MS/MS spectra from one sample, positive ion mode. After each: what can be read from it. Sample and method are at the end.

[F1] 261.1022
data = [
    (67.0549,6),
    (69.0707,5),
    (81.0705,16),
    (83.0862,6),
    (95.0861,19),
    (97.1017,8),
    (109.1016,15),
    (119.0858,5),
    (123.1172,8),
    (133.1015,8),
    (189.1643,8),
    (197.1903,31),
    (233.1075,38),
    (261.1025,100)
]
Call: Precursor loses CO to 233.1075. Low-mass fragments fit 109.1016 C8H13+, 95.0861 C7H11+, 81.0705 C6H9+. No formula scored well. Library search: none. Observed at 854 s.

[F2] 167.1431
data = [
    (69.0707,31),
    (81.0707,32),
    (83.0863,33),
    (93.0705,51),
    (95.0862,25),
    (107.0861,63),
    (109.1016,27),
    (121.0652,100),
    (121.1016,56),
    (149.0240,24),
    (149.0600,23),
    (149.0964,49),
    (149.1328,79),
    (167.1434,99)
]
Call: Precursor loses H2O to 149.1328, C2H6O to 121.1016. Fragments: 149.1328 C11H17+, 107.0861 C8H11+. Ion formula C11H19O+; adduct and structure open. Observed at 809 s.

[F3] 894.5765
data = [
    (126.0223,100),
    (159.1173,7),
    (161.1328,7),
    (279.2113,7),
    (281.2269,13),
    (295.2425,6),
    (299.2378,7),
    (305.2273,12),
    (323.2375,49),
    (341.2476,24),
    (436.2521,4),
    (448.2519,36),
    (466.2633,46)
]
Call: Low-mass fragments fit 161.1328 C12H17+, 159.1173 C12H15+. No formula scored well. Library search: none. Observed at 972 s.

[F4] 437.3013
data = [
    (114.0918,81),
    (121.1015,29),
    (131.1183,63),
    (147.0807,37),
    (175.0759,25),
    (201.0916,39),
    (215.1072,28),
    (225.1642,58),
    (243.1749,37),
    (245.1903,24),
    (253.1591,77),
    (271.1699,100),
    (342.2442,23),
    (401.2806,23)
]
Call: Precursor loses 2 H2O to 401.2806. Fragment formulas: 225.1642 C17H21+, 201.0916 C13H13O2+, 131.1183 C6H15N2O+, 114.0918 C6H12NO+. C24H41N2O5+; most likely C24H40N2O5 as [M+H]+. No structure assigned. Observed at 756 s.

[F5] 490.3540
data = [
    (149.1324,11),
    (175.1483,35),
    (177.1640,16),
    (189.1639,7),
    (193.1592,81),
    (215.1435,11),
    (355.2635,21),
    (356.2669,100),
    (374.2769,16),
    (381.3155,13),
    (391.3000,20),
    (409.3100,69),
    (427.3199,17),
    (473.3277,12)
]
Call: Precursor loses NH3 to 473.3277. Main product ions: 409.3100 C28H41O2+, 193.1592 C13H21O+, 175.1483 C13H19+. C29H48NO5+; most likely C29H44O5 as [M+NH4]+. No structure assigned. Observed at 1031 s.

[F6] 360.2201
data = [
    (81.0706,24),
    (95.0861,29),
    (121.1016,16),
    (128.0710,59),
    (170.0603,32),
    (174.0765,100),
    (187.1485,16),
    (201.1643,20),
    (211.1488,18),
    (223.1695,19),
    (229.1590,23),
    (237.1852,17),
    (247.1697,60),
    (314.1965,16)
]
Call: Assigned ions: 247.1697 C16H23O2+, 174.0765 C7H12NO4+, 128.0710 C6H10NO2+, 95.0861 C7H11+. Best ion formula, uncertain: C18H34NO4S+. Observed at 656 s.

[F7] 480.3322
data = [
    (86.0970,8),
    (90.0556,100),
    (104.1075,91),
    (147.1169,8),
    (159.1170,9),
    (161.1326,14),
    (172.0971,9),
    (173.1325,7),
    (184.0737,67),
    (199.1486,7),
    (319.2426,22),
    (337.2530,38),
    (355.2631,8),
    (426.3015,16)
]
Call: Precursor loses 3 H2O to 426.3015. Low-mass fragments fit 161.1326 C12H17+, 104.1075 C5H14NO+, 90.0556 C3H8NO2+. No formula scored well. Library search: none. Observed at 741 s.

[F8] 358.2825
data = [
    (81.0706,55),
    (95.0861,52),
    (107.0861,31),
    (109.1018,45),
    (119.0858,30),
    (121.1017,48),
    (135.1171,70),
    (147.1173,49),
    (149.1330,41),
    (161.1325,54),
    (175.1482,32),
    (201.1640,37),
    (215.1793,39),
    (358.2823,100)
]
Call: Low-mass fragments fit 161.1325 C12H17+, 135.1171 C10H15+, 81.0706 C6H9+. No formula scored well. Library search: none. Observed at 955 s.

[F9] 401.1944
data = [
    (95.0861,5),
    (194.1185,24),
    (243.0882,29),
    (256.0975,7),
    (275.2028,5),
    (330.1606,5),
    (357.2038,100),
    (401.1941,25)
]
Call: Assigned ions: 357.2038 C20H30NaO4+, 243.0882 C11H15O6+, 95.0861 C7H11+. Best ion formula, uncertain: C21H30NaO6+. Observed at 1085 s.

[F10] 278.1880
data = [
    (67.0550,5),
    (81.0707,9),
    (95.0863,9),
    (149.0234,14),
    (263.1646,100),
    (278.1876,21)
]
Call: Low-mass fragments fit 95.0863 C7H11+, 81.0707 C6H9+, 67.0550 C5H7+. Candidate ion formulas, none certain: C13H29NO3P+ (score 0.08, explains 93%). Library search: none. Observed at 1031 s.

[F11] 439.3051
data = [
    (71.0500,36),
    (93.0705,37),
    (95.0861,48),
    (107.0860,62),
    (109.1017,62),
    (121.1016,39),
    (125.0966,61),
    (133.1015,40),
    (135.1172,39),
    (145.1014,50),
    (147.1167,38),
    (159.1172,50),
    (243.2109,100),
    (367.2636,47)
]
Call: Main product ions: 243.2109 C18H27+, 159.1172 C12H15+, 145.1014 C11H13+, 125.0966 C8H13O+, 109.1017 C8H13+, 107.0860 C8H11+. Best ion formula, uncertain: C25H43O6+. Observed at 854 s.
Chance of each structure for C25H42O6 [M+H]+: Herboxidiene, COC(C(C)O)C(C)C1OC1(C)CC(C)C=CC=C(C)C1OC(CC(=O)O)CCC1C: 0.31; other: 0.69

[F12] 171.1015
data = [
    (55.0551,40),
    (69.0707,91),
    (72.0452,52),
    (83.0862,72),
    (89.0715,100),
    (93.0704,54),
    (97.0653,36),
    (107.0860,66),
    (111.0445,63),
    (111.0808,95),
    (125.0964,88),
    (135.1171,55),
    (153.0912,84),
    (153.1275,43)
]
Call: Precursor loses H2O to 153.0912, CH2O2 to 125.0964, C2H4O2 to 111.0808, CH2O2 + H2O to 107.0860. Assigned ions: 153.0912 C9H13O2+, 125.0964 C8H13O+, 111.0808 C7H11O+, 69.0707 C5H9+. Ion formula C9H15O3+; adduct and structure open. Observed at 719 s.

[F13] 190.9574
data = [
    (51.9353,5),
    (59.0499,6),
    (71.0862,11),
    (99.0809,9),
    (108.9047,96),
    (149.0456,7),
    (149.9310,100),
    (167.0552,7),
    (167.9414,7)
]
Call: No formula scored well. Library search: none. Observed at 1149 s.

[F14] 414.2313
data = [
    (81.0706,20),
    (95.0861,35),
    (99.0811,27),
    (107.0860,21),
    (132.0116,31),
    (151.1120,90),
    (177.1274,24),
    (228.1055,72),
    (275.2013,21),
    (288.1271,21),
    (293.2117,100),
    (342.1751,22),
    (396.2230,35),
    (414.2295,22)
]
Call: Precursor loses H2O to 396.2230. Fragments: 293.2117 C18H29O3+, 228.1055 C11H18NO2S+, 151.1120 C10H15O+, 95.0861 C7H11+. Best ion formula, uncertain: C21H36NO5S+. Observed at 736 s.

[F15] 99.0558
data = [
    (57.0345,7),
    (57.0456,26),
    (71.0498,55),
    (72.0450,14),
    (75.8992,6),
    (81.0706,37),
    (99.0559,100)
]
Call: Precursor loses HCN to 72.0450, C2H2O to 57.0456. Fragment formulas: 72.0450 C3H6NO+, 57.0456 C2H5N2+, 57.0345 C3H5O+. C4H7N2O+; most likely C4H6N2O as [M+H]+. No structure assigned. Observed at 1118 s.

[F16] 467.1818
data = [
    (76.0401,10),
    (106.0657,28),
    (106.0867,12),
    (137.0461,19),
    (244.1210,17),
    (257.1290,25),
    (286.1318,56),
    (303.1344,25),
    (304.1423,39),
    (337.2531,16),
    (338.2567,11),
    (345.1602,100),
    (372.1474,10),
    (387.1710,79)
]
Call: Low-mass fragments fit 106.0867 C4H12NO2+, 106.0657 C7H8N+, 76.0401 C2H6NO2+. Candidate ion formulas, none certain: C25H27N2O7+ (score 0.36, explains 87%). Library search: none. Observed at 735 s.

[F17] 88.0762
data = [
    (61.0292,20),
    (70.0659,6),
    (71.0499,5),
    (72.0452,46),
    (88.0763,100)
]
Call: Precursor loses NH3 to 71.0499, H2O to 70.0659. Fragments: 72.0452 C3H6NO+, 71.0499 C4H7O+, 70.0659 C4H8N+. C4H10NO+; most likely C4H9NO as [M+H]+. No structure assigned. Observed at 952 s.
Chance of each structure for C4H9NO [M+H]+: Isobutyramide, CC(C)C(N)=O: 0.37; Dimethylacetamide, CC(=O)N(C)C: 0.13; Butyramide, CCCC(N)=O: 0.10; other: 0.40

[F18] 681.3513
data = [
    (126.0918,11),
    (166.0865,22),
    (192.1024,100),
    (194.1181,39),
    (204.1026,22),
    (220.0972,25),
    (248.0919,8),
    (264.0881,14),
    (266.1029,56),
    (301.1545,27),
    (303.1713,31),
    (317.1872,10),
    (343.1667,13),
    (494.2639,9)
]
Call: Low-mass fragments fit 126.0918 C7H12NO+. No formula scored well. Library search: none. Observed at 994 s.

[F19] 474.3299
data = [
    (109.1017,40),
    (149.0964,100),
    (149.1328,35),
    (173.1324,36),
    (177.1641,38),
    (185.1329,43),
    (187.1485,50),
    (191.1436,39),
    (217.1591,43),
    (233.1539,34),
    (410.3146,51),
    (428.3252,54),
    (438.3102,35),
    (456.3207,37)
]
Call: Precursor loses H2O to 456.3207, 2 H2O to 438.3102, CH2O2 to 428.3252, CH2O2 + H2O to 410.3146. C29H45O5+; most likely C29H44O5 as [M+H]+. No structure assigned. What was isolated is the M+1 isotope of that ion. Observed at 894 s.

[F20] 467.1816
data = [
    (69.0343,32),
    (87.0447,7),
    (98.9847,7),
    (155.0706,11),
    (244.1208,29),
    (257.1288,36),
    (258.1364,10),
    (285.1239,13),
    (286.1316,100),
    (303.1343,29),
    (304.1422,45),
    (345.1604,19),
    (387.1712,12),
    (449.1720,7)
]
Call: Peaks explained: 303.1343 C16H19N2O4+, 257.1288 C15H17N2O2+, 69.0343 C4H5O+. C25H27N2O7+; most likely C25H26N2O7 as [M+H]+. No structure assigned. Observed at 773 s.

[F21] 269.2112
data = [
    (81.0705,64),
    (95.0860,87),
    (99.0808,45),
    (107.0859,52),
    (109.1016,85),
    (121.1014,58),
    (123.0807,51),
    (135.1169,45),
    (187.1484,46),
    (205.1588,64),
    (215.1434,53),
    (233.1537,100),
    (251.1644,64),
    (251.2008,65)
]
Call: Precursor loses H2O to 251.2008. Best ion formula, uncertain: C16H29O3+. Observed at 858 s.

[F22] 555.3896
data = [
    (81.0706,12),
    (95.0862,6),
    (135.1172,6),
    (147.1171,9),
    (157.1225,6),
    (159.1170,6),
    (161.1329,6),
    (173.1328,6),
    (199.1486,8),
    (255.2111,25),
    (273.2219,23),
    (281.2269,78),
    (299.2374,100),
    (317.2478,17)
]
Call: Candidate ion formulas, none certain: C31H55O8+ (score 0.83, explains 100%). The first would be C31H54O8 as [M+H]+. Under C31H55O8+: fragment formulas: 299.2374 C21H31O+, 281.2269 C21H29+, 255.2111 C19H27+. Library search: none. Observed at 715 s.

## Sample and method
Organism: Mus musculus
Acquired on: Q-Exactive
Study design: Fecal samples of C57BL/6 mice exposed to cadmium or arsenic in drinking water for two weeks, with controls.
Material: feces
Medium: drinking water
Method: nanoLC Q-Exactive positive DDA
Time: 2 weeks exposure
Strain: C57BL/6
Study: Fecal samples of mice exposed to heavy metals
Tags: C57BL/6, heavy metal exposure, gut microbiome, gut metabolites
